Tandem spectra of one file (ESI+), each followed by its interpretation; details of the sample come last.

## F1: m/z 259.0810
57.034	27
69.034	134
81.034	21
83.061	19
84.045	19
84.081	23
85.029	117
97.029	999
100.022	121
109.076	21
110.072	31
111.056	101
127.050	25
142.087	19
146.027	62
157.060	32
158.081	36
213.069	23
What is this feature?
Losses from the precursor: C6H10O5 to 97.029. Fragments with one fitting formula: 111.056 C5H7N2O+, 97.029 C5H5O2+, 85.029 C4H5O2+, 69.034 C4H5O+. Energy setting: 27.5.

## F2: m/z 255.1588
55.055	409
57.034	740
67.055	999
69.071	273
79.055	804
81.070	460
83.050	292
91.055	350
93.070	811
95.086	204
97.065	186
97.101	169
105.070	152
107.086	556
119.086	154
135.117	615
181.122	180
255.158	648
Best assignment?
C14H23O4+; most likely C14H22O4 as [M+H]+. No structure assigned. Energy setting: 27.5.
Peaks: 255.158 precursor; 181.122 C11H17O2+; 135.117 C10H15+; 119.086 C9H11+; 107.086 C8H11+; 105.070 C8H9+; 97.101 C7H13+; 97.065 C6H9O+; 95.086 C7H11+; 93.070 C7H9+; 91.055 C7H7+; 83.050 C5H7O+; 81.070 C6H9+; 79.055 C6H7+; 69.071 C5H9+; 67.055 C5H7+; 57.034 C3H5O+; 55.055 C4H7+

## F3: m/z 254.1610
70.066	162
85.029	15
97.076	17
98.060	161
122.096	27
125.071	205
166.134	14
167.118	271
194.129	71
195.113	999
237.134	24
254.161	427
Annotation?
[M+H]+ of C11H19N5O2; a weak lead is Verpacamide A, NC(N)=NCCCC1NC(=O)C2CCCN2C1=O or something close to it. Likely class: Carboxylic acids and derivatives. Energy setting: 27.5.
Peaks: 254.161 precursor; 195.113 C10H15N2O2+; 194.129 C10H16N3O+; 167.118 C9H15N2O+; 125.071 C6H9N2O+; 98.060 C5H8NO+; 70.066 C4H8N+
Candidates for C11H19N5O2 [M+H]+, with the chance of each: Verpacamide A, NC(N)=NCCCC1NC(=O)C2CCCN2C1=O, p=0.59; other, p=0.41

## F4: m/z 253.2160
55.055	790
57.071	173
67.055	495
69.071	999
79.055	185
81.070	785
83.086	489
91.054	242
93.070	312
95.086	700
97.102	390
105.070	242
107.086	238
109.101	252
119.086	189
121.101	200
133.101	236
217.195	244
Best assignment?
Tentatively the lipid FA 16:1;O (C16H30O3, [M+H-H2O]+). Energy setting: 27.5.
Peaks: 217.195 C16H25+; 133.101 C10H13+; 121.101 C9H13+; 119.086 C9H11+; 109.101 C8H13+; 107.086 C8H11+; 105.070 C8H9+; 97.102 C7H13+; 95.086 C7H11+; 93.070 C7H9+; 91.054 C7H7+; 83.086 C6H11+; 81.070 C6H9+; 79.055 C6H7+; 69.071 C5H9+; 67.055 C5H7+; 57.071 C4H9+; 55.055 C4H7+

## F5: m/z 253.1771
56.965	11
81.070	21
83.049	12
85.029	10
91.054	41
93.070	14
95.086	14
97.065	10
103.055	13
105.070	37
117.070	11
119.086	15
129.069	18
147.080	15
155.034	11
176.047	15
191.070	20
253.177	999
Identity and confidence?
No confident match or formula. Energy setting: 27.5.

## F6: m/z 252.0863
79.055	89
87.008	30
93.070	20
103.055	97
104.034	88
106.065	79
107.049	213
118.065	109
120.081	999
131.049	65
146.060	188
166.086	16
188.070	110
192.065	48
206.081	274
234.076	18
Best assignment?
Likely n-carboxyacetyl-d-phenylalanine, O=C(O)CC(=O)NC(Cc1ccccc1)C(=O)O (C12H13NO5, [M+H]+). Likely class: Carboxylic acids and derivatives. Energy setting: 27.5.
Peaks: 206.081 C11H12NO3+; 192.065 C10H10NO3+ from *C(=O)NC(Cc1ccccc1)C(=O)O; 188.070 C11H10NO2+; 146.060 C9H8NO+; 131.049 C9H7O+; 120.081 C8H10N+ phenylalanine immonium; 118.065 C8H8N+; 107.049 C7H7O+; 106.065 C7H8N+; 104.034 C3H6NO3+; 103.055 C8H7+; 79.055 C6H7+ from *c1ccccc1
Candidates for C12H13NO5 [M+H]+, with the chance of each: n-carboxyacetyl-d-phenylalanine, O=C(O)CC(=O)NC(Cc1ccccc1)C(=O)O, p=0.72; other, p=0.28

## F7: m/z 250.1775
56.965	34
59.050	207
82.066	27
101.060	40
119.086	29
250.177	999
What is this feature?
Fragments with one fitting formula: 101.060 C5H9O2+, 59.050 C3H7O+. Energy setting: 27.5.

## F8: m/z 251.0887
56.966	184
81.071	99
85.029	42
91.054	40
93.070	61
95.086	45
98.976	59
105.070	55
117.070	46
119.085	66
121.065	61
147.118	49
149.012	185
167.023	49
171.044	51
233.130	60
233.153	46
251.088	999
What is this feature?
Fragments with one fitting formula: 121.065 C8H9O+, 119.085 C9H11+, 105.070 C8H9+, 95.086 C7H11+, 93.070 C7H9+, 91.054 C7H7+, 85.029 C4H5O2+. Energy setting: 27.5.

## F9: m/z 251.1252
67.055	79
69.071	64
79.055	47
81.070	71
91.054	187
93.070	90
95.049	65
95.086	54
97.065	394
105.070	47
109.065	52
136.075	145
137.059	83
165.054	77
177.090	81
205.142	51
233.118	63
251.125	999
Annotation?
Best ion formula, uncertain: C12H20NaO4+. Energy setting: 27.5.
Peaks: 251.125 precursor; 177.090 C11H13O2+; 137.059 C8H9O2+; 109.065 C7H9O+; 105.070 C8H9+; 97.065 C6H9O+; 95.086 C7H11+; 95.049 C6H7O+; 93.070 C7H9+; 91.054 C7H7+; 81.070 C6H9+; 79.055 C6H7+; 69.071 C5H9+; 67.055 C5H7+

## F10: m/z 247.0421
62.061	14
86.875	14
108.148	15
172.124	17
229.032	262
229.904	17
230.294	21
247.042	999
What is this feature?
Formula candidates: C13H11O3S+ (40% of fragment height); C7H12NaO8+ (40% of fragment height). The first would be C13H10O3S as [M+H]+. Losses from the precursor: H2O to 229.032. Energy setting: 27.5.

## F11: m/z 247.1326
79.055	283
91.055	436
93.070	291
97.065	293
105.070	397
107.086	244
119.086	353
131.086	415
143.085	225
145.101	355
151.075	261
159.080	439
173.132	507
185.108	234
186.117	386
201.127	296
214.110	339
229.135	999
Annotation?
Composition C15H19O3+; not identified further. Energy setting: 27.5.
Peaks: 201.127 C14H17O+; 173.132 C13H17+; 159.080 C11H11O+; 151.075 C9H11O2+; 145.101 C11H13+; 143.085 C11H11+; 131.086 C10H11+; 119.086 C9H11+; 107.086 C8H11+; 105.070 C8H9+; 97.065 C6H9O+; 93.070 C7H9+; 91.055 C7H7+; 79.055 C6H7+
Candidates for C15H18O3 [M+H]+, with the chance of each: Leucodin, CC1=CC(=O)C2=C(C)CCC3C(C)C(=O)OC3C12, p=0.44; other, p=0.56

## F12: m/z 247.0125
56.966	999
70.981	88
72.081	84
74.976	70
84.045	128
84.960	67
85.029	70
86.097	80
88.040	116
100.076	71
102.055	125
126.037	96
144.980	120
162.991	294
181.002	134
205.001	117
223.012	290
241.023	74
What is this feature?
Likely calcium adduct ion: CaC7H11O7+. Energy setting: 27.5.

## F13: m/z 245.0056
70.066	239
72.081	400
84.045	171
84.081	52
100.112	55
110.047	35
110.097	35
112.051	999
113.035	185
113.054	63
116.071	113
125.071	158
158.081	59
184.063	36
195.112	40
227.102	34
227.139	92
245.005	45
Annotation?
Fragments with one fitting formula: 113.035 C4H5N2O2+, 112.051 C4H6N3O+, 84.045 C4H6NO+. Energy setting: 27.5.

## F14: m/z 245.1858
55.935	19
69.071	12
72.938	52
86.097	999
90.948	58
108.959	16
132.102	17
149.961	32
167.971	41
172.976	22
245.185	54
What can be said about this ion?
Best ion formula, uncertain: C12H25N2O3+. The call may need more than this one scan. Energy setting: 27.5.
Peaks: 245.185 precursor; 86.097 C5H12N+
Candidates for C12H24N2O3 [M+H]+, with the chance of each: Leucylleucine, CC(C)CC(N)C(=O)NC(CC(C)C)C(=O)O, p=0.15; Ornithine-C7:0, CCCCCCC(=O)NC(CCCN)C(=O)O, p=0.03; H-Leu-Ile-OH, CCC(C)C(NC(=O)C(N)CC(C)C)C(=O)O, p=0.03; other, p=0.79

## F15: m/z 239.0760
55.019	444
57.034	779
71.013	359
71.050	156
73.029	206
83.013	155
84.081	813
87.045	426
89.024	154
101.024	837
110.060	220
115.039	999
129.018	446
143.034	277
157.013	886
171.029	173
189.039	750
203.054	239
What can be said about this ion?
Losses from the precursor: 2 H2O to 203.054. Fragments with one fitting formula: 115.039 C5H7O3+, 110.060 C6H8NO+, 101.024 C4H5O3+, 89.024 C3H5O3+, 87.045 C4H7O2+, 84.081 C5H10N+, 83.013 C4H3O2+, 73.029 C3H5O2+, 71.050 C4H7O+, 71.013 C3H3O2+. Energy setting: 27.5.

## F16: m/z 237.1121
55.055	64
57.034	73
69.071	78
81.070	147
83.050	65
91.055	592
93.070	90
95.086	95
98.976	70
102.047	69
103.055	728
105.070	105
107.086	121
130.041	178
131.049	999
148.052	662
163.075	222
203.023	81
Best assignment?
Best ion formula, uncertain: C13H17O4+. The call may need more than this one scan. Energy setting: 27.5.
Peaks: 163.075 C10H11O2+; 148.052 C9H8O2+•; 131.049 C9H7O+; 130.041 C9H6O+•; 107.086 C8H11+; 105.070 C8H9+; 103.055 C8H7+; 95.086 C7H11+; 93.070 C7H9+; 91.055 C7H7+; 83.050 C5H7O+; 81.070 C6H9+; 69.071 C5H9+; 57.034 C3H5O+; 55.055 C4H7+
Candidates for C13H18O5 [M+H-H2O]+, with the chance of each: COc1cc(C=CCO)ccc1OC(CO)CO (in silico), p=0.11; other, p=0.89

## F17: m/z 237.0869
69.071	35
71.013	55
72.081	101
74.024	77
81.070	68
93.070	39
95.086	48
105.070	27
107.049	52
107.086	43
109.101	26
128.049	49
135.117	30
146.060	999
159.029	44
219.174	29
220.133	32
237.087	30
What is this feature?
Best ion formula, uncertain: C11H13N2O4+. Energy setting: 27.5.
Peaks: 237.087 precursor; 146.060 C9H8NO+; 128.049 C9H6N+; 107.086 C8H11+; 107.049 C7H7O+; 95.086 C7H11+; 81.070 C6H9+; 74.024 C2H4NO2+; 71.013 C3H3O2+

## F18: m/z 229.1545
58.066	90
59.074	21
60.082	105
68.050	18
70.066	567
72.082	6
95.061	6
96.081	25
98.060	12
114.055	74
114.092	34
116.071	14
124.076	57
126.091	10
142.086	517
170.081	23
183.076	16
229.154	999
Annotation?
Tentatively Tmap, CC(C(=O)N1CCCC1C(=O)[O-])[N+](C)(C)C (C11H21N2O3, [M]+). Likely class: Carboxylic acids and derivatives. Energy setting: 27.5.
Peaks: 229.154 precursor; 170.081 C8H12NO3+; 142.086 C7H12NO2+; 124.076 C7H10NO+; 114.092 C6H12NO+; 114.055 C5H8NO2+; 96.081 C6H10N+; 70.066 C4H8N+; 60.082 C3H10N+; 58.066 C3H8N+
Candidates for C11H20N2O3 [M]+, with the chance of each: Tmap, CC(C(=O)N1CCCC1C(=O)[O-])[N+](C)(C)C, p=0.70; other, p=0.30

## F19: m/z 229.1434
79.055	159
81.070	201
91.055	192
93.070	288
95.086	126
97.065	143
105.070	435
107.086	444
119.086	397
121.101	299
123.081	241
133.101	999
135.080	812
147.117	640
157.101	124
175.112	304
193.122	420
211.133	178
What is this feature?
Tentatively the lipid FA 12:2;O2 (C12H20O4, [M+H]+). Energy setting: 27.5.
Peaks: 211.133 C12H19O3+; 193.122 C12H17O2+; 175.112 C12H15O+; 157.101 C12H13+; 147.117 C11H15+; 135.080 C9H11O+; 133.101 C10H13+; 123.081 C8H11O+; 121.101 C9H13+; 119.086 C9H11+; 107.086 C8H11+; 105.070 C8H9+; 97.065 C6H9O+; 95.086 C7H11+; 93.070 C7H9+; 91.055 C7H7+; 81.070 C6H9+; 79.055 C6H7+

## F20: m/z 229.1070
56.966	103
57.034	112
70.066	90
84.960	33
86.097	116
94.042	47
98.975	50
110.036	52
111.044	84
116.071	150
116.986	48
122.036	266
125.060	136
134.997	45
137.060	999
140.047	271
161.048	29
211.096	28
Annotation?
Fragments with one fitting formula: 125.060 C7H9O2+, 111.044 C6H7O2+, 86.097 C5H12N+, 70.066 C4H8N+. Energy setting: 27.5.

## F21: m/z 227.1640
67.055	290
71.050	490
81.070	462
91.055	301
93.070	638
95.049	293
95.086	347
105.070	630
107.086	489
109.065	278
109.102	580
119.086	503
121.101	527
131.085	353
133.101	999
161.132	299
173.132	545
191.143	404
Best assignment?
C13H23O3+; most likely C13H22O3 as [M+H]+. No structure assigned. Energy setting: 27.5.
Peaks: 191.143 C13H19O+; 173.132 C13H17+; 161.132 C12H17+; 133.101 C10H13+; 131.085 C10H11+; 121.101 C9H13+; 119.086 C9H11+; 109.102 C8H13+; 109.065 C7H9O+; 107.086 C8H11+; 105.070 C8H9+; 95.086 C7H11+; 95.049 C6H7O+; 93.070 C7H9+; 91.055 C7H7+; 81.070 C6H9+; 71.050 C4H7O+; 67.055 C5H7+

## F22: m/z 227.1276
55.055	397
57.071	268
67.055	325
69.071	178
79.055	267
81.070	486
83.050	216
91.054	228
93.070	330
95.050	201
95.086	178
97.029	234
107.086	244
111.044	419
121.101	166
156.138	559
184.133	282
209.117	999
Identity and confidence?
C12H19O4+; most likely C12H18O4 as [M+H]+. No structure assigned. Energy setting: 27.5.
Peaks: 209.117 C12H17O3+; 121.101 C9H13+; 111.044 C6H7O2+; 107.086 C8H11+; 97.029 C5H5O2+; 95.086 C7H11+; 95.050 C6H7O+; 93.070 C7H9+; 91.054 C7H7+; 83.050 C5H7O+; 81.070 C6H9+; 79.055 C6H7+; 69.071 C5H9+; 67.055 C5H7+; 57.071 C4H9+; 55.055 C4H7+

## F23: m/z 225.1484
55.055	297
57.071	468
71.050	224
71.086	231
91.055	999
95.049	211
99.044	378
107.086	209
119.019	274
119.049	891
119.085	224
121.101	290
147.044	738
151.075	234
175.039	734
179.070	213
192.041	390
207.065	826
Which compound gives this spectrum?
C13H21O3+; most likely C13H20O3 as [M+H]+. No structure assigned. Energy setting: 27.5.
Peaks: 151.075 C9H11O2+; 121.101 C9H13+; 119.085 C9H11+; 119.049 C8H7O+; 107.086 C8H11+; 99.044 C5H7O2+; 95.049 C6H7O+; 91.055 C7H7+; 71.086 C5H11+; 71.050 C4H7O+; 57.071 C4H9+; 55.055 C4H7+

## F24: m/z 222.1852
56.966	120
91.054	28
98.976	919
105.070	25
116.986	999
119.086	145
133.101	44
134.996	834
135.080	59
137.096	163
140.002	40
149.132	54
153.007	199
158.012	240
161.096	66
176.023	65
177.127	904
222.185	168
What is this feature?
Best ion formula, uncertain: C14H24NO+. Much of the strong signal is not assigned to this ion. Energy setting: 27.5.

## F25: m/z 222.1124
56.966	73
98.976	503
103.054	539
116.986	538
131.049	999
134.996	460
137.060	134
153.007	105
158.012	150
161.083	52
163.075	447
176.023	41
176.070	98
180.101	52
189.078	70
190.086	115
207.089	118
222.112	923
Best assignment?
C12H16NO3+; most likely C12H15NO3 as [M+H]+. No structure assigned. Energy setting: 27.5.
Peaks: 222.112 precursor; 207.089 C11H13NO3+•; 190.086 C11H12NO2+; 180.101 C10H14NO2+; 176.070 C10H10NO2+; 163.075 C10H11O2+; 137.060 C8H9O2+; 131.049 C9H7O+; 103.054 C8H7+
Candidates for C12H15NO3 [M+H]+, with the chance of each: N-[3-(4-hydroxy-3-methoxyphenyl)prop-2-enyl]acetamide, COc1cc(C=CCNC(C)=O)ccc1O, p=0.48; N-[3-(3-hydroxy-4-methoxyphenyl)prop-2-enyl]acetamide, COc1ccc(C=CCNC(C)=O)cc1O, p=0.04; other, p=0.48

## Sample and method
Study organism: Cycas revoluta
MS platform: Q Exactive
Study: Reference metabolome of Cycas revoluta, several tissues, redundant spectra removed
